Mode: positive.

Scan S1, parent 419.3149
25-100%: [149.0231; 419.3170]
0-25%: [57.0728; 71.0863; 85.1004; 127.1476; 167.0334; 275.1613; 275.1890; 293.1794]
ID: Likely Diisononyl phthalate, CC(C)CCCCCCOC(=O)c1ccccc1C(=O)OCCCCCCC(C)C or a close isomer (C26H42O4, [M+H]+). Likely class: Benzene and substituted derivatives. RT 4.5 min.
Chance of each structure for C26H42O4 [M+H]+: Diisononyl phthalate, CC(C)CCCCCCOC(=O)c1ccccc1C(=O)OCCCCCCC(C)C, p=0.76; Bis(3,5,5-trimethylhexyl) phthalate, CC(CCOC(=O)c1ccccc1C(=O)OCCC(C)CC(C)(C)C)CC(C)(C)C, p=0.08; none of these, p=0.16

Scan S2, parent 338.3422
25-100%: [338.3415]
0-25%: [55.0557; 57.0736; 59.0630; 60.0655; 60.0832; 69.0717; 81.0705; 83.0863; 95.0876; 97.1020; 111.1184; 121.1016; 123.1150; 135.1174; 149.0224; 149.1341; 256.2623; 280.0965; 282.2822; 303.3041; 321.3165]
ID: Precursor loses NH3 to 321.3165, H2O + NH3 to 303.3041. Composition C22H44NO+; not identified further. Likely class: Fatty Acyls. RT 4.2 min.

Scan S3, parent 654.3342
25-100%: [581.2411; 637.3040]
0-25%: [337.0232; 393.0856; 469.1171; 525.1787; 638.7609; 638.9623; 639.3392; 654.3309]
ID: Precursor loses NH3 to 637.3040. Tentatively CC(C)(C)c1ccc(OP2(=O)OCC3(CO2)COP(=O)(Oc2ccc(C(C)(C)C)cc2C(C)(C)C)OC3)c(C(C)(C)C)c1 (C33H50O8P2, [M+NH4]+). A better scan would help confirm this. RT 2.7 min.
Chance of each structure for C33H50O8P2 [M+NH4]+: CC(C)(C)c1ccc(OP2(=O)OCC3(CO2)COP(=O)(Oc2ccc(C(C)(C)C)cc2C(C)(C)C)OC3)c(C(C)(C)C)c1, p=0.57; none of these, p=0.43

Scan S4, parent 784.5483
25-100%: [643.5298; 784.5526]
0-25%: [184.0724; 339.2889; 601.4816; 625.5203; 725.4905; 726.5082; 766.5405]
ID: Precursor loses C2H8NO4P to 643.5298. Tentative composition C43H79NO9P+. Likely class: Glycerophospholipids. RT 4.9 min.

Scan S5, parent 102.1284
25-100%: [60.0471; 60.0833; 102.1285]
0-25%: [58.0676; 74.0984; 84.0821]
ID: Tentative composition C6H16N+. RT 8.3 min.

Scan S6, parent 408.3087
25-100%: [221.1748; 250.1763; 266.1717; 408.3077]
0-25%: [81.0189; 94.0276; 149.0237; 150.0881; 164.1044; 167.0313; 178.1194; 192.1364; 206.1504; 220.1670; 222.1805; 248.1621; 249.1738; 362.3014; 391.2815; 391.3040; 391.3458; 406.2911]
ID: Precursor loses NH3 to 391.2815, CH2O2 to 362.3014. Tentative composition C24H42NO4+. A better scan would help confirm this. RT 3.0 min.

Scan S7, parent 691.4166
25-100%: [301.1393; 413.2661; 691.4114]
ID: Tentative composition C40H60NaO8+. A better scan would help confirm this. RT 3.8 min.

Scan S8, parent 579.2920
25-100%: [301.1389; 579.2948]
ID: Tentative composition C32H44NaO8+. A better scan would help confirm this. RT 3.2 min.

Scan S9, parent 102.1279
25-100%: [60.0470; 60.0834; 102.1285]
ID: Tentative composition C6H16N+. RT 4.6 min.

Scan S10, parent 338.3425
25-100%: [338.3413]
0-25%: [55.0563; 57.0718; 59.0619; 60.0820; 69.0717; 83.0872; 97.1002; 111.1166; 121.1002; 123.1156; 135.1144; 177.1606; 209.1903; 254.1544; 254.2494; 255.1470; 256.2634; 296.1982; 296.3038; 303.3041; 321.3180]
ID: Precursor loses H2O + NH3 to 303.3041. Composition C22H44NO+; not identified further. A better scan would help confirm this. RT 4.0 min.

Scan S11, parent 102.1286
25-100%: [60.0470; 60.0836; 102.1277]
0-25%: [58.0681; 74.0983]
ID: Tentative composition C6H16N+. RT 9.0 min.

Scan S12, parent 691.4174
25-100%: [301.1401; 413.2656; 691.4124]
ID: Composition C40H60NaO8+; not identified further. A better scan would help confirm this. RT 3.5 min.

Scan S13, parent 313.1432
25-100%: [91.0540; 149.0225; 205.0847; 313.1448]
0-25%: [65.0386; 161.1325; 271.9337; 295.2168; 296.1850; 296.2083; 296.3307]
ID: Likely Benzyl butyl phthalate, CCCCOC(=O)c1ccccc1C(=O)OCc1ccccc1 or a close isomer (C19H20O4, [M+H]+). Likely class: Benzene and substituted derivatives. RT 3.5 min.
Chance of each structure for C19H20O4 [M+H]+: Benzyl butyl phthalate, CCCCOC(=O)c1ccccc1C(=O)OCc1ccccc1, p=0.44; none of these, p=0.56

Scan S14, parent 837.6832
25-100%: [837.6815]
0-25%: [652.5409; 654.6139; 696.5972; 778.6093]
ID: Precursor loses C3H9N to 778.6093. Likely the lipid SM 42:1;O2 (C47H95N2O6P, [M+Na]+). RT 7.9 min.

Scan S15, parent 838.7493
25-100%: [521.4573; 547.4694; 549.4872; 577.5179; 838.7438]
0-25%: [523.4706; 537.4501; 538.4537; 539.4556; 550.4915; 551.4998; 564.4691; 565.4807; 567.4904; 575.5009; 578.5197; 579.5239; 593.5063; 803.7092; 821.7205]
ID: Precursor loses NH3 to 821.7205, H2O + NH3 to 803.7092. Likely formula C51H96O7 ([M+NH4]+, ion C51H100NO7+). Likely class: Glycerolipids. RT 9.2 min.

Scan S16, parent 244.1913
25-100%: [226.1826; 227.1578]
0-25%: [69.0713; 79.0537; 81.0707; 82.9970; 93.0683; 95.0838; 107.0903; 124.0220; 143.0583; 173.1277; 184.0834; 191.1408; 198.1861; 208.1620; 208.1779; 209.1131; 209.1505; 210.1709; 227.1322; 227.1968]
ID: Precursor loses CH2O2 to 198.1861. By mass alone: 81.0707 C6H9+. No confident formula. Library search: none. RT 3.0 min.

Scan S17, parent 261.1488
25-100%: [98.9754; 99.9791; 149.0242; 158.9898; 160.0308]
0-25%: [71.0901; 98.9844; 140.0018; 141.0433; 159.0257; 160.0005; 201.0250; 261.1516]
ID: Tentative composition C16H21O3+. RT 4.1 min.

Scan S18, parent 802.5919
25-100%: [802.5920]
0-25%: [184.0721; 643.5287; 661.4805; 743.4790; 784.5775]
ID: Precursor loses H2O to 784.5775. Tentative composition C44H85NO9P+. A better scan would help confirm this. RT 4.6 min.

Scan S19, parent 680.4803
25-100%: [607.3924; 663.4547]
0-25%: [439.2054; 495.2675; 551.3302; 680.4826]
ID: Precursor loses NH3 to 663.4547. [M+NH4]+ of C42H63O4P, probably Tris(2,4-di-tert-butylphenyl)phosphate, CC(C)(C)c1ccc(OP(=O)(Oc2ccc(C(C)(C)C)cc2C(C)(C)C)Oc2ccc(C(C)(C)C)cc2C(C)(C)C)c(C(C)(C)C)c1. Likely class: Organic phosphoric acids and derivatives. RT 7.7 min.
Chance of each structure for C42H63O4P [M+NH4]+: Tris(2,4-di-tert-butylphenyl)phosphate, CC(C)(C)c1ccc(OP(=O)(Oc2ccc(C(C)(C)C)cc2C(C)(C)C)Oc2ccc(C(C)(C)C)cc2C(C)(C)C)c(C(C)(C)C)c1, p=0.73; tris(3,5-ditert-butylphenyl) phosphate, CC(C)(C)c1cc(OP(=O)(Oc2cc(C(C)(C)C)cc(C(C)(C)C)c2)Oc2cc(C(C)(C)C)cc(C(C)(C)C)c2)cc(C(C)(C)C)c1, p=0.04; none of these, p=0.23

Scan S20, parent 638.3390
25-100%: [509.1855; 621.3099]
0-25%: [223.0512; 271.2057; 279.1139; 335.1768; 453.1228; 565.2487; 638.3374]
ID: Precursor loses NH3 to 621.3099. Tentative composition C33H54NO7P2+. RT 4.8 min.
Chance of each structure for C33H50O7P2 [M+NH4]+: CC(C)(C)c1ccc(OP2OCC3(CO2)COP(=O)(Oc2ccc(C(C)(C)C)cc2C(C)(C)C)OC3)c(C(C)(C)C)c1, p=0.39; none of these, p=0.61

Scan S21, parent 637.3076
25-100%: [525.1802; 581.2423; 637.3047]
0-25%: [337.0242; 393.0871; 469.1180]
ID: Precursor loses C4H8 to 581.2423. Tentative composition C33H51O8P2+. Another ion of the same compound would help confirm this. RT 2.7 min.

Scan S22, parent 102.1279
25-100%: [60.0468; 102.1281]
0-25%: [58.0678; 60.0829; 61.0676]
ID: Tentative composition C6H16N+. RT 3.2 min.

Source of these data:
Species: Homo sapiens
This injection: dose: 200 µM oleate for 24 h; treatment: BSA-oleate; medium: delipidated serum DMEM; strain: HuH-7_Lok; material: HuH-7_Lok liver cell line cells; genotype: PNPLA3 knockdown (shRNA)
Title: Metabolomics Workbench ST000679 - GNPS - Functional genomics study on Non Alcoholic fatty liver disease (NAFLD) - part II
